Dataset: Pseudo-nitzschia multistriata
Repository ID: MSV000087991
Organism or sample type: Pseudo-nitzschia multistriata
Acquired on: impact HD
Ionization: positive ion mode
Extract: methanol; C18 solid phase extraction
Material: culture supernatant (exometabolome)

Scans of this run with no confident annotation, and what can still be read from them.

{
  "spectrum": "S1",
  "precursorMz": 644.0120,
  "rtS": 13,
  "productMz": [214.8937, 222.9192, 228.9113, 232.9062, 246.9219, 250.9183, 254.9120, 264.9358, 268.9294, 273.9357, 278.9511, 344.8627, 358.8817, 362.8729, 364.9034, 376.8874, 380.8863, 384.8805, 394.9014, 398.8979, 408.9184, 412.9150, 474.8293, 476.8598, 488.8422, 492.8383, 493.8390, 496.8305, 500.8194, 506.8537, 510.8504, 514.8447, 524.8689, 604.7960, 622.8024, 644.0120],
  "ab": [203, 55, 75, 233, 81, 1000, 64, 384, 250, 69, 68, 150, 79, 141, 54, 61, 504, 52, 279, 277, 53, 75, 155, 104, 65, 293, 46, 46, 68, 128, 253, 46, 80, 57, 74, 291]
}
Likely inorganic or metal-containing ion. (p = 0.65)

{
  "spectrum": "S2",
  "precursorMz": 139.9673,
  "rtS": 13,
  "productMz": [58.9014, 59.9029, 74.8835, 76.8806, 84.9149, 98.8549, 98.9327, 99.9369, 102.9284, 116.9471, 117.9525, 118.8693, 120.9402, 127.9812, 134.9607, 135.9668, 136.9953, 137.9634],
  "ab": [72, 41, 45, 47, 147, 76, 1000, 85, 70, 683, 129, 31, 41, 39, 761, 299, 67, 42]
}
Likely inorganic or metal-containing ion. (p = 0.80)

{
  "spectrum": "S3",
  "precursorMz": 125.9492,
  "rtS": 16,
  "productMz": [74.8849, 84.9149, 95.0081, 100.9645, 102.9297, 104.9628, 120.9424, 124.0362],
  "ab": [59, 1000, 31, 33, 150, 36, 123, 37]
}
Likely inorganic or metal-containing ion. (p = 0.80)

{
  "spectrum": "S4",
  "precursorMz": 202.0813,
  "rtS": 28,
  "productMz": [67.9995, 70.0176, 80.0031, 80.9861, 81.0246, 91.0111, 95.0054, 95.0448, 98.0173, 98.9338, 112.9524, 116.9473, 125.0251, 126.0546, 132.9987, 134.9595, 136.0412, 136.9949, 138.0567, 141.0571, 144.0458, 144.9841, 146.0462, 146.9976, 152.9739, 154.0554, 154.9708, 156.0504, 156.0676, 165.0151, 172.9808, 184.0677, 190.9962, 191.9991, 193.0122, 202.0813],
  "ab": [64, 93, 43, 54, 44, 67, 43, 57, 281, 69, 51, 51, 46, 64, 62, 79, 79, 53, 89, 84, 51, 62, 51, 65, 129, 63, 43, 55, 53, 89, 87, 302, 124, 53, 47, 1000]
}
Low-mass fragments fit 126.0546 C6H8NO2+.

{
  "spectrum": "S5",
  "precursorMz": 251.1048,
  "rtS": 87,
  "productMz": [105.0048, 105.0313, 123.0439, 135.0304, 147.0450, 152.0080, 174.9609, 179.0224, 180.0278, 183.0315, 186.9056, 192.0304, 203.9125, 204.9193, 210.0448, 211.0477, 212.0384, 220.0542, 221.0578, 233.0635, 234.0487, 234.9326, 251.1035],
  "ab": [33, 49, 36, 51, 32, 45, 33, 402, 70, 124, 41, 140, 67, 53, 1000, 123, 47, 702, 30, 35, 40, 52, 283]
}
Losses from the precursor: C3H9N to 192.0304.

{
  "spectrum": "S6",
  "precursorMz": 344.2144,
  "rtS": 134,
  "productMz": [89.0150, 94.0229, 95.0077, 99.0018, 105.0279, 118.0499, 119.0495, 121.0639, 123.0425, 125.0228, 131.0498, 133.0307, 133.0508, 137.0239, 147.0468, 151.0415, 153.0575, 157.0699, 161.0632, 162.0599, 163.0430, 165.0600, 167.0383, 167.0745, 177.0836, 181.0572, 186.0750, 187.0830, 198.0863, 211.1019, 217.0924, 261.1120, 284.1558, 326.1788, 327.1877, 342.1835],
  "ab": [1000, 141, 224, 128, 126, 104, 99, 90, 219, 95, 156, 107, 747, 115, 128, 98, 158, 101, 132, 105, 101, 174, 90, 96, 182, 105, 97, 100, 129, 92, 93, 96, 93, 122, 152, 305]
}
Losses from the precursor: NH3 to 327.1877. Low-mass fragments fit 133.0508 C6H5N4+, 125.0228 C6H5O3+, 118.0499 C4H8NO3+.

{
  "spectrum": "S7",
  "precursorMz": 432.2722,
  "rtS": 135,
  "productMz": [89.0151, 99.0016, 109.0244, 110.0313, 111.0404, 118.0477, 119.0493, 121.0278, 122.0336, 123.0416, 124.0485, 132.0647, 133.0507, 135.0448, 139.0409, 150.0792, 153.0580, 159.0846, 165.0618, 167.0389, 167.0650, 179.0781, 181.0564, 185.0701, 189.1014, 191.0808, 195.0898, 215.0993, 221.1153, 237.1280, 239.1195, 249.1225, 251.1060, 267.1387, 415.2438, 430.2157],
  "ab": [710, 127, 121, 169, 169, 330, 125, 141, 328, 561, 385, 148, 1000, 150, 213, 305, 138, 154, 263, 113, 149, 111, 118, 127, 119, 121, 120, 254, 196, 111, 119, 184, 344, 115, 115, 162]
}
Losses from the precursor: NH3 to 415.2438. Low-mass fragments fit 133.0507 C6H5N4+.

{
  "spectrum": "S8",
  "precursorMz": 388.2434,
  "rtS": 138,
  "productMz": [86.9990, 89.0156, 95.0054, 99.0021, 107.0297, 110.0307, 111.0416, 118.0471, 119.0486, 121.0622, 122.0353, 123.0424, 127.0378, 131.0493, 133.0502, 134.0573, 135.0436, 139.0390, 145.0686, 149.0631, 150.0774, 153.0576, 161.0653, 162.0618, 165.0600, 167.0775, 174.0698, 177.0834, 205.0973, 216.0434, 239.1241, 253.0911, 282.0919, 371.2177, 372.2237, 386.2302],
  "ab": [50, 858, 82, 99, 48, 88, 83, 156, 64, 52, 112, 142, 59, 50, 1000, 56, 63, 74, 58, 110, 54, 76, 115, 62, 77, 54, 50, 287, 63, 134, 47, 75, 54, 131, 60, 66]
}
Low-mass fragments fit 150.0774 C6H8N5+, 139.0390 C7H7O3+, 122.0353 C5H4N3O+.

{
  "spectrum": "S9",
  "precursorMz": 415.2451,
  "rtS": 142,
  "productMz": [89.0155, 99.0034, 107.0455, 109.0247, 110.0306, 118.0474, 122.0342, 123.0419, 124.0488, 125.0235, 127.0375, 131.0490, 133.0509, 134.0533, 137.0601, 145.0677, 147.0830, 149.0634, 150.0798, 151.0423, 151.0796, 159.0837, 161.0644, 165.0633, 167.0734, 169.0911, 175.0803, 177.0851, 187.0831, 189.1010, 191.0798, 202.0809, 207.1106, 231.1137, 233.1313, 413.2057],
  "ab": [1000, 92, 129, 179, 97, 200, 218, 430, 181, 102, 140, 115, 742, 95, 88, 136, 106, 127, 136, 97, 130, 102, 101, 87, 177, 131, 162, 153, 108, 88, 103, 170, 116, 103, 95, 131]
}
Low-mass fragments fit 137.0601 C8H9O2+, 133.0509 C6H5N4+, 125.0235 C6H5O3+.

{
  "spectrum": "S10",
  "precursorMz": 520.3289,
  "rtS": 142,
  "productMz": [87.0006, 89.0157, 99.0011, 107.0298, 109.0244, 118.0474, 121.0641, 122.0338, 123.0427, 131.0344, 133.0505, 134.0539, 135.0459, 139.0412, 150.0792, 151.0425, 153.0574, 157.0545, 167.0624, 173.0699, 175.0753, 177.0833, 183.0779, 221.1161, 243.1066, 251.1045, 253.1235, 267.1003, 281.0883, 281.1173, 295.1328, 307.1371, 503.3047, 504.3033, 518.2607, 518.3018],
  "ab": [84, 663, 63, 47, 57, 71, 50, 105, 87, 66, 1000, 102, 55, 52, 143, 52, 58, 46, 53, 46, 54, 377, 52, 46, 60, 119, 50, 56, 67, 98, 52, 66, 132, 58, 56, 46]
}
Low-mass fragments fit 133.0505 C6H5N4+, 131.0344 C5H7O4+.

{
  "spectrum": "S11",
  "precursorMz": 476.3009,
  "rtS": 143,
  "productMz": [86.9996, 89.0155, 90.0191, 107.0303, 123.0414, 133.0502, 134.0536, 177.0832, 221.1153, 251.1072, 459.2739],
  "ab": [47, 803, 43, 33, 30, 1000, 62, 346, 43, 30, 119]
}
Tentative composition C27H42NO6+. A better scan would help confirm this. Some main peaks are unassigned, so the spectrum may be mixed.

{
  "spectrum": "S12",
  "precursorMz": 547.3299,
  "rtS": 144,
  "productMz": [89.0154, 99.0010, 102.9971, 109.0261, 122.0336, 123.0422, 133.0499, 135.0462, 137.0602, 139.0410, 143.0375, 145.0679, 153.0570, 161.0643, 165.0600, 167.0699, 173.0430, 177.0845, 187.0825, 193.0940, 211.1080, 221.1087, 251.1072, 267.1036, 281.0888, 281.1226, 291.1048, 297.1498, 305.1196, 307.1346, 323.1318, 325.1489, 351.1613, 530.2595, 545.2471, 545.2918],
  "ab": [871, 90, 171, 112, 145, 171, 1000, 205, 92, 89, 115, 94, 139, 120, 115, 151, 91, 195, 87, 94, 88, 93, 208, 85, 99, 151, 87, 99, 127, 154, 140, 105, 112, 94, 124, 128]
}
Low-mass fragments fit 137.0602 C8H9O2+, 133.0499 C5H9O4+.

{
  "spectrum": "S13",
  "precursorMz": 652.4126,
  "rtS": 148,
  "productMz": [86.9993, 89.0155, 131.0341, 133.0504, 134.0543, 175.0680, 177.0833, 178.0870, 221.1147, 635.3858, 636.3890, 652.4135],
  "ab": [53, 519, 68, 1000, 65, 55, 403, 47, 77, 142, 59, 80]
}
Losses from the precursor: NH3 to 635.3858. Low-mass fragments fit 131.0341 C5H7O4+.

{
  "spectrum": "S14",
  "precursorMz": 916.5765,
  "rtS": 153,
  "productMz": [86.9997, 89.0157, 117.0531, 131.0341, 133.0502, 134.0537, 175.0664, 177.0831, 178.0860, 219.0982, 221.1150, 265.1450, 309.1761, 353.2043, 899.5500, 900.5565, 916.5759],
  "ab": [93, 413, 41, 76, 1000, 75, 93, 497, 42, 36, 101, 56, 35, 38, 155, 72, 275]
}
Losses from the precursor: NH3 to 899.5500. Low-mass fragments fit 131.0341 C5H7O4+.

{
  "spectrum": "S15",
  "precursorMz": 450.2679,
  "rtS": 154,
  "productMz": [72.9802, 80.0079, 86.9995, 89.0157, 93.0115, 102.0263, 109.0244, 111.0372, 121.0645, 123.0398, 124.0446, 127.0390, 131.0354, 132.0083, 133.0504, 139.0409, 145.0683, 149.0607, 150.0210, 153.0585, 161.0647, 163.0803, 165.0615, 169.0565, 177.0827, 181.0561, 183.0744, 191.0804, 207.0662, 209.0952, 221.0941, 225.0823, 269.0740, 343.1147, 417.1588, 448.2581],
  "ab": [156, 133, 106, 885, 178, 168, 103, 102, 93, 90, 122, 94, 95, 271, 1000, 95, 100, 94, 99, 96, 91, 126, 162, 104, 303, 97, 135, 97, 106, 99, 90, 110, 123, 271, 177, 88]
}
Low-mass fragments fit 133.0504 C6H5N4+, 127.0390 C6H7O3+, 121.0645 C8H9O+.

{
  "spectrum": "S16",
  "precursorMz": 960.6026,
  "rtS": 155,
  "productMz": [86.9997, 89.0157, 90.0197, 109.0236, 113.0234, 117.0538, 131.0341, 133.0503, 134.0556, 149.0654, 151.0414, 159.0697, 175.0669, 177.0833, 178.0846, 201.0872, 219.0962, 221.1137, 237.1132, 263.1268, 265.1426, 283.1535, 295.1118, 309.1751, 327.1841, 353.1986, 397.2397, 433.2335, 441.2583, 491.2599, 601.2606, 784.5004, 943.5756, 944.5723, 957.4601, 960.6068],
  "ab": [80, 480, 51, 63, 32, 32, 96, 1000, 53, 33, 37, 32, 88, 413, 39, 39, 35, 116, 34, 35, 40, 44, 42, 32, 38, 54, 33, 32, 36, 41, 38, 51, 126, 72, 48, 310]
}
Losses from the precursor: NH3 to 943.5756. Low-mass fragments fit 131.0341 C5H7O4+.
